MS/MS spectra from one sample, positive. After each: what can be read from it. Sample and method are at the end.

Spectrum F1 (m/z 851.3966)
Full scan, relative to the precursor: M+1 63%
223.1665 : 15 <C12H24NaO2+>
252.7166 : 14
308.6908 : 15
437.1920 : 100 <C33H25O+>
615.6768 : 17
-> Tentative composition C48H60NaO12+. (p = 0.59). tR 50 s.

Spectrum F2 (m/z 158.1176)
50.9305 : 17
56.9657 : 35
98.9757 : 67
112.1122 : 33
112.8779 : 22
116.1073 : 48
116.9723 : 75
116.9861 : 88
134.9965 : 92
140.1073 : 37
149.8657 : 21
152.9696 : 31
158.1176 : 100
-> Tentative composition C8H16NO2+. Much of the strong signal is not assigned to this ion. The spectrum may be mixed. tR 76 s.

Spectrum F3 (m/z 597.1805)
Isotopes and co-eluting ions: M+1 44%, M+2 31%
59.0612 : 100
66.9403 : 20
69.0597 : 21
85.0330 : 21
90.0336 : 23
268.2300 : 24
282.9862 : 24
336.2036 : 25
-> No annotation. tR 89 s.

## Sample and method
Sample origin: Homo sapiens
MS platform: Thermo Scientific Q Exactive Orbitrap
Run details: method: lipidomics positive mode; time: run-in end (before transplantation); clinical group: secondary progressive multiple sclerosis; treatment: intracerebroventricular transplantation of allogeneic neural stem cells; material: cerebrospinal fluid; time group: REND
Data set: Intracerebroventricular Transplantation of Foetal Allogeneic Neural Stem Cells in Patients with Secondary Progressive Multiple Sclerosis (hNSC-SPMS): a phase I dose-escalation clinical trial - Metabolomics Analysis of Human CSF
